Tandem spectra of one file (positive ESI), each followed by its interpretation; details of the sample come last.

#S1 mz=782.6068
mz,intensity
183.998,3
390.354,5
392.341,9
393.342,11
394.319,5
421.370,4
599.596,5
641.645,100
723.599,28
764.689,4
Tentative composition C45H85NO7P+. This scan alone may not settle the call. Retention 62.0 min.

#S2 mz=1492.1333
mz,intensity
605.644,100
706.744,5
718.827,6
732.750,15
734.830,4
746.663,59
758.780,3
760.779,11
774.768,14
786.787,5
Tentative composition C82H161N2O16P2+. Another ion of the same compound would help confirm this. Much of the strong signal is not assigned to this ion. Retention 60.0 min.

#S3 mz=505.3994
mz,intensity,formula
95.085,46,C7H11+
97.101,41,C7H13+
109.101,100,C8H13+
111.116,41,C8H15+
123.116,51,C9H15+
128.068,21,
137.133,44,C10H17+
151.149,41,C11H19+
455.460,34,
462.518,24,
Tentative composition C30H53N2O4+. This scan alone may not settle the call. Confidence 0.69. Retention 61.1 min.

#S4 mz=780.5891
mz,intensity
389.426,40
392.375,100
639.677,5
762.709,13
Composition C45H83NO7P+; not identified further. This scan alone may not settle the call. Much of the strong signal is not assigned to this ion. Retention 61.6 min.

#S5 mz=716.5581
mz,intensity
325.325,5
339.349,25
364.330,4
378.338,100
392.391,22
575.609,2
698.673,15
Composition C40H79NO7P+; not identified further. This scan alone may not settle the call. Retention 60.5 min.

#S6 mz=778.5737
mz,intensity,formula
294.334,3,
387.347,33,C23H47O4+
392.356,100,
420.370,3,
637.615,5,
760.654,14,
Tentative composition C45H81NO7P+. Retention 60.6 min.

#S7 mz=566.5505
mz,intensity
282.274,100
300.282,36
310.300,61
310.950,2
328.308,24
Composition C36H72NO3+; not identified further. This scan alone may not settle the call. Much of the strong signal is not assigned to this ion. Retention 62.1 min.

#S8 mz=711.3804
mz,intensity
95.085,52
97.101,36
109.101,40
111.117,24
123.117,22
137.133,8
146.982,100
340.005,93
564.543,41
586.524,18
Low-mass fragments fit 137.133 C10H17+, 123.117 C9H15+, 111.117 C8H15+, 109.101 C8H13+, 97.101 C7H13+, 95.085 C7H11+. No formula scored well. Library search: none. Retention 61.3 min.

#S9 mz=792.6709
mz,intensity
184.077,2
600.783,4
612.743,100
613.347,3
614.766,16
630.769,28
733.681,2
Composition C48H90NO7+; not identified further. This scan alone may not settle the call. Much of the strong signal is not assigned to this ion. Retention 61.7 min.

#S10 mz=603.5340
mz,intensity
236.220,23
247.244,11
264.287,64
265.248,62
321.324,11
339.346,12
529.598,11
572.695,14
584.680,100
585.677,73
Tentative composition C39H71O4+. Much of the strong signal is not assigned to this ion. Retention 62.1 min.

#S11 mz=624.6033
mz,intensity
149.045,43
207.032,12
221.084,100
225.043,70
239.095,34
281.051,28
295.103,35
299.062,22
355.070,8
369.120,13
Low-mass fragments fit 149.045 C5H9O5+. No formula scored well. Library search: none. Retention 62.1 min.

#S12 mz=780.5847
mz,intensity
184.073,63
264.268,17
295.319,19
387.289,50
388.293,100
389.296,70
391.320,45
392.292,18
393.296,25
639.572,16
No formula scored well. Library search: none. Retention 60.6 min.

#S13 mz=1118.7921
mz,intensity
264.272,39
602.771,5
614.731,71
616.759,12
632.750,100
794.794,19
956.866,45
Composition C60H112NO17+; not identified further. This scan alone may not settle the call. Much of the strong signal is not assigned to this ion. Retention 62.0 min.

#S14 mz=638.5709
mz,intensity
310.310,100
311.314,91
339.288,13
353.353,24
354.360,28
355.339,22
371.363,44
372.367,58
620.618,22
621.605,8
Tentative composition C39H76NO5+. Retention 61.9 min.

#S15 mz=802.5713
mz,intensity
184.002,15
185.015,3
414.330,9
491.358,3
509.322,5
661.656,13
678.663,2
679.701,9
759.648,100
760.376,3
Tentative composition C45H82NNaO7P+. This scan alone may not settle the call. Much of the strong signal is not assigned to this ion. Retention 61.5 min.

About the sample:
Organism or sample type: Homo sapiens
Mass spectrometer: LTQ Orbitrap Velos
Study design: Primary human lung fibroblasts were infected with recombinant MERS coronavirus (icMERS-CoV) or mock-infected, and cells were collected over a 0 to 48 h time course for lipidomics. The design compares infected with time-matched mock cells, with five replicates per condition.
Material: primary lung fibroblasts
Method: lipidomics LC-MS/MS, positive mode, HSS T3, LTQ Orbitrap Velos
Treatment: icMERS-CoV infection
Time: 36 h
Dataset: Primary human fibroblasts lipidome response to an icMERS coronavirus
